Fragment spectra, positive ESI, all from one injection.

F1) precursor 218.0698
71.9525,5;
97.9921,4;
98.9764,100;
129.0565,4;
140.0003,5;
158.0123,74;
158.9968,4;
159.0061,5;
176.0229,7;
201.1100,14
Likely calcium adduct ion: CaC7H16NO4+. Retention time: 9.1 min.

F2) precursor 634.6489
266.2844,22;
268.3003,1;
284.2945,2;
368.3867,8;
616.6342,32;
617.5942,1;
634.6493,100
Tentative composition C42H84NO2+. This ion alone may not settle the call. Retention time: 9.1 min.

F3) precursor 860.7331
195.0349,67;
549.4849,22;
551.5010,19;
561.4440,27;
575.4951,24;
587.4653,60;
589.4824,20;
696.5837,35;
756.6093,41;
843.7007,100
Ion formula C53H98NO7+; adduct and structure open. Likely class: Glycerolipids. A better scan would help confirm this. Retention time: 9.3 min.

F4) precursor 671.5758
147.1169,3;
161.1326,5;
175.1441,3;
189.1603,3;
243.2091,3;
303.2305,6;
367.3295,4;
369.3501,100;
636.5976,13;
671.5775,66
Main product ions: 369.3501 C27H45+, 303.2305 C20H31O2+, 161.1326 C12H17+. Probably CE 20:5, C47H74O2, as [M+H]+. Retention time: 9.3 min.

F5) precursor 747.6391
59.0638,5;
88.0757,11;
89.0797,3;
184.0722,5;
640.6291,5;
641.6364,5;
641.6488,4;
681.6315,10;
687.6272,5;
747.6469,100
By mass alone: 88.0757 C4H10NO+. Ranked ion formulas (unconfirmed): C42H88N2O6P+ (82% of fragment height). Retention time: 9.3 min.

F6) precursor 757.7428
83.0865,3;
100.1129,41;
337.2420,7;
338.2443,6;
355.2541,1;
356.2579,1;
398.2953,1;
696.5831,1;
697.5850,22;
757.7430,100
By mass alone: 100.1129 C6H14N+, 83.0865 C6H11+. Retention time: 9.3 min.

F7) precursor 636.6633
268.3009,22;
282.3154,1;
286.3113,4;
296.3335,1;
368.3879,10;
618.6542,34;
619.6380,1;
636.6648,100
Neutral losses: H2O to 618.6542. Peaks explained: 618.6542 C42H84NO+, 368.3879 C24H50NO+, 268.3009 C18H38N+. [M+H]+ of C42H85NO2; a weak lead is N-[(2S,3R)-3-hydroxyoctadecan-2-yl]tetracosanamide, CCCCCCCCCCCCCCCCCCCCCCCC(=O)NC(C)C(O)CCCCCCCCCCCCCCC or something close to it. Retention time: 9.3 min.
Possible structures for C42H85NO2 [M+H]+ (probability): N-[(2S,3R)-3-hydroxyoctadecan-2-yl]tetracosanamide, CCCCCCCCCCCCCCCCCCCCCCCC(=O)NC(C)C(O)CCCCCCCCCCCCCCC 0.53; N-(1-hydroxyoctadecan-2-yl)tetracosanamide, CCCCCCCCCCCCCCCCCCCCCCCC(=O)NC(CO)CCCCCCCCCCCCCCCC 0.05; not listed 0.42

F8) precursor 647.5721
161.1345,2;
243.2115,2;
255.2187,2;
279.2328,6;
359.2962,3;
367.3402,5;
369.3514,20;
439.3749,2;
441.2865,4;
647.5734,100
Fragment formulas: 369.3514 C27H45+, 359.2962 C24H39O2+, 279.2328 C18H31O2+, 243.2115 C18H27+. A weak lead: CE 18:3, C45H74O2, [M+H]+. Retention time: 9.3 min.

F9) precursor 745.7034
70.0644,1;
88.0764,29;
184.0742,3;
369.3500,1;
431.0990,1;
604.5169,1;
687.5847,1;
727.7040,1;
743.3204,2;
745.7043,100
By mass alone: 88.0764 C4H10NO+. Ranked ion formulas (unconfirmed): C44H93N2O6+ (52% of fragment height). Retention time: 9.3 min.

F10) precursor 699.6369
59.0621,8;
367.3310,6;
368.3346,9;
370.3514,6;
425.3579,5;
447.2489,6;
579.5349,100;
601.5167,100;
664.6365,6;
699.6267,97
Likely inorganic or metal-containing ion. Retention time: 9.4 min.

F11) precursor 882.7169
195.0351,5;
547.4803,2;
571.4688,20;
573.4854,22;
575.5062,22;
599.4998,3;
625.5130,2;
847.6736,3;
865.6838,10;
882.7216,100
Fragment formulas: 575.5062 C37H67O4+, 573.4854 C37H65O4+. Ion C55H96NO7+, likely [M+NH4]+ of C55H92O7; structure open. Likely class: Glycerolipids. Retention time: 9.4 min.

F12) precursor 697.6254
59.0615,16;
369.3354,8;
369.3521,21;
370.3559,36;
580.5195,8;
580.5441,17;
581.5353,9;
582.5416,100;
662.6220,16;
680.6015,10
Neutral losses: NH3 to 680.6015. By mass alone: 59.0615 C2H7N2+. Retention time: 9.5 min.

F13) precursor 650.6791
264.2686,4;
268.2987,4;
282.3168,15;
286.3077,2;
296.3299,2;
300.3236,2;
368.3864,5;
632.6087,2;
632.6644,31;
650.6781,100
Ion formula C43H88NO2+; adduct and structure open. A better scan would help confirm this. Retention time: 9.5 min.

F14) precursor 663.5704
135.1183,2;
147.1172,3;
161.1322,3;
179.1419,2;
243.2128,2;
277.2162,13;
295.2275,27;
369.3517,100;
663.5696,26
Fragment formulas: 369.3517 C27H45+, 295.2275 C18H31O3+, 277.2162 C18H29O2+. Ion C45H75O3+, likely [M+H]+ of C45H74O3; structure open. Likely class: Steroids and steroid derivatives. Retention time: 9.5 min.
Possible structures for C45H74O3 [M+H]+ (probability): CCCCCc1oc(CCCCCCC(=O)OC2CCC3(C)C(=CCC4C3CCC3(C)C(C(C)CCCC(C)C)CCC43)C2)c(C)c1C 0.14; not listed 0.86

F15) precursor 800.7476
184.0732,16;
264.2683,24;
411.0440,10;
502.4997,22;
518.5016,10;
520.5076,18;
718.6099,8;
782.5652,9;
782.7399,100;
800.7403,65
Neutral losses: H2O to 782.7399. Ion C52H98NO4+, likely [M+H]+ of C52H97NO4; structure open. A better scan would help confirm this. Retention time: 9.5 min.
Possible structures for C52H97NO4 [M+H]+ (probability): CCCCCC=CCC=CCCCCCCCC(=O)OCC(NC(=O)CCCCCCCCCCCCCCC)C(O)C=CCCCCCCCCCCCCC (in silico) 0.14; not listed 0.86

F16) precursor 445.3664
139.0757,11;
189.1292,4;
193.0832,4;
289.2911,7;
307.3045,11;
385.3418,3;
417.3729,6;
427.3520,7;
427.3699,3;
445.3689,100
Neutral losses: CO to 417.3729. Ion formula C29H49O3+; adduct and structure open. A better scan would help confirm this. Retention time: 9.5 min.

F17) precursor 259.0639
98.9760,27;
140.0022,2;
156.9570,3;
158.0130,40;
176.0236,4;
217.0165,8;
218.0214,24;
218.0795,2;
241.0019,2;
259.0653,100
Likely iron adduct ion: FeC13H17NO+. Retention time: 9.6 min.

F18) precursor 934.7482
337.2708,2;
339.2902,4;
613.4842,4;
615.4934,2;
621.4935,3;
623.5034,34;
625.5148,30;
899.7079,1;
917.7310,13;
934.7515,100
Main product ions: 917.7310 C59H97O7+, 623.5034 C41H67O4+, 621.4935 C41H65O4+, 613.4842 C39H65O5+, 339.2902 C21H39O3+. Ion C59H100NO7+, likely [M+NH4]+ of C59H96O7; structure open. Likely class: Glycerolipids. Retention time: 9.6 min.

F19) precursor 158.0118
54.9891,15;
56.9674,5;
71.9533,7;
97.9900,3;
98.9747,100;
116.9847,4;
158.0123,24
Likely inorganic or metal-containing ion. Retention time: 9.6 min.

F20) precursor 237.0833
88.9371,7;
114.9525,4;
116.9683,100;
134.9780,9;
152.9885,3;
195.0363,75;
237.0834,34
Likely calcium adduct ion: CaC8H21O3S+. Retention time: 9.6 min.

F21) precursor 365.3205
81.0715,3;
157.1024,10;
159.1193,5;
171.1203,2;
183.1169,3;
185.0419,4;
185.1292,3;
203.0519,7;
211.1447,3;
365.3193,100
Main product ions: 183.1169 C14H15+, 157.1024 C12H13+. Tentative composition C27H41+. Retention time: 9.6 min.

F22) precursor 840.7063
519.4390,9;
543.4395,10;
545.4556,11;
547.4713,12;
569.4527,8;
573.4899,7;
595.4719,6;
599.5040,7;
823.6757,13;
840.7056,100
Ion formula C53H94NO6+; adduct and structure open. Likely class: Glycerolipids. Retention time: 9.7 min.

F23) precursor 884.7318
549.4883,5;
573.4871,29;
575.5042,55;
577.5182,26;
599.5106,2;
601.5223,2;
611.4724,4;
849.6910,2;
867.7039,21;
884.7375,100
Neutral losses: NH3 to 867.7039. Fragment formulas: 577.5182 C37H69O4+, 575.5042 C37H67O4+, 573.4871 C37H65O4+. Tentative composition C55H98NO7+. Retention time: 9.7 min.

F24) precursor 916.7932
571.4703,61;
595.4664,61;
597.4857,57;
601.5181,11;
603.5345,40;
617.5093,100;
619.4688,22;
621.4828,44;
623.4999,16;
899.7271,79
Main product ions: 603.5345 C39H71O4+, 571.4703 C37H63O4+. Ion formula C57H106NO7+; adduct and structure open. Retention time: 9.7 min.

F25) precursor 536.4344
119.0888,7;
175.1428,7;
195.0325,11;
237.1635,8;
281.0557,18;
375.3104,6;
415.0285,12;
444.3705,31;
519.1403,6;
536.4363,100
No confident match or formula. Retention time: 9.7 min.

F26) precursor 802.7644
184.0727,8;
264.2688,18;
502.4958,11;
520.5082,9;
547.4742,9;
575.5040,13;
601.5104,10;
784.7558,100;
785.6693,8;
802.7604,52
Neutral losses: H2O to 784.7558. Fragments: 784.7558 C52H98NO3+, 575.5040 C37H67O4+, 264.2688 C18H34N+. Ion C52H100NO4+, likely [M+H]+ of C52H99NO4; structure open. Retention time: 9.7 min.
Possible structures for C52H99NO4 [M+H]+ (probability): CCCCCCCCC=CCCCCCCCC(=O)OCC(NC(=O)CCCCCCCCCCCCCCC)C(O)C=CCCCCCCCCCCCCC 0.52; CCCCCCCCC=CCCCCCCCC(=O)NC(COC(=O)CCCCCCCCCCCCCCC)C(O)C=CCCCCCCCCCCCCC 0.16; not listed 0.32

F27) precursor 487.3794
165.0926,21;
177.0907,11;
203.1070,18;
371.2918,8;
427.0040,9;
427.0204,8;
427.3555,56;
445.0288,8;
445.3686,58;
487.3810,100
Neutral losses: C2H2O to 445.3686. Tentative composition C31H51O4+. A better scan would help confirm this. Retention time: 9.8 min.

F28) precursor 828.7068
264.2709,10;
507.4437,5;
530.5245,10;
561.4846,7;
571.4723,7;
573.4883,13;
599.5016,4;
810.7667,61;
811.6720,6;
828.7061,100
Peaks explained: 573.4883 C37H65O4+, 571.4723 C37H63O4+, 507.4437 C32H59O4+, 264.2709 C18H34N+. Tentative composition C52H94NO6+. Retention time: 9.8 min.

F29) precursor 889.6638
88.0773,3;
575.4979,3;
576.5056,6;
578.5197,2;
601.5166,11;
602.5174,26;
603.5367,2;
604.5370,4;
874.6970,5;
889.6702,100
Tentative composition C55H94KO6+. Retention time: 9.9 min.

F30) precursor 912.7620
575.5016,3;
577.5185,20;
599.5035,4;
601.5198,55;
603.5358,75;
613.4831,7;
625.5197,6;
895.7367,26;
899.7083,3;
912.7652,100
Neutral losses: NH3 to 895.7367. Tentative composition C57H102NO7+. Retention time: 9.9 min.

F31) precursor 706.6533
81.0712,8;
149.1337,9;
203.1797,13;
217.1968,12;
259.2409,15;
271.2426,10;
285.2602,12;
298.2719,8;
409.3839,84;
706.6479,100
Ion C48H84NO2+, likely [M+NH4]+ of C48H80O2; structure open. Retention time: 10.0 min.
Possible structures for C48H80O2 [M+NH4]+ (probability): C=C(C)C1CCC2(C)CCC3(C)C(CCC4C5(C)CCC(OC(=O)CCCCCCCC=CCC=CCCCCC)C(C)(C)C5CCC43C)C12 0.30; CCCCCC=CCC=CCCCCCCCC(=O)OC1CCC2(C)C3=C(CCC2C1(C)C)C1(C)CCC(C(C)CCC=C(C)C)C1(C)CC3 0.12; CCCCCC=CCC=CCCCCCCCC(=O)OC1CCC23CC24CCC2(C)C(C(C)CCC=C(C)C)CCC2(C)C4CCC3C1(C)C 0.04; not listed 0.54

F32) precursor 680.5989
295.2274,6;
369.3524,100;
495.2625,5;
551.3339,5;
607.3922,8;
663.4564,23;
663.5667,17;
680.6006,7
Assigned ions: 369.3524 C27H45+, 295.2274 C18H31O3+. [M+NH4]+ of C45H74O3; a weak lead is CCCc1oc(CCCCCCCCC(=O)OC2CCC3(C)C(=CCC4C3CCC3(C)C(C(C)CCCC(C)C)CCC43)C2)c(C)c1C or something close to it. Likely class: Steroids and steroid derivatives. Retention time: 10.1 min.

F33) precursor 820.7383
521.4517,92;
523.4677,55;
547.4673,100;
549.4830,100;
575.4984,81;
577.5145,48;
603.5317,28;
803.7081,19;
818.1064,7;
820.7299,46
Ion formula C51H98NO6+; adduct and structure open. A better scan would help confirm this. Retention time: 10.1 min.

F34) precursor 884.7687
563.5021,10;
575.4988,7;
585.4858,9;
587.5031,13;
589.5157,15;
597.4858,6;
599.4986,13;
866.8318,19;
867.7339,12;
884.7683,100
Fragment formulas: 587.5031 C38H67O4+, 563.5021 C36H67O4+. Ion formula C56H102NO6+; adduct and structure open. Retention time: 10.2 min.

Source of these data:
Source: Homo sapiens
Sample metadata: clinical group: treatment-resistant depression; time: about 3 weeks, before tenth ECT; treatment: electroconvulsive therapy; method: QTOF positive mode; material: blood plasma
Study: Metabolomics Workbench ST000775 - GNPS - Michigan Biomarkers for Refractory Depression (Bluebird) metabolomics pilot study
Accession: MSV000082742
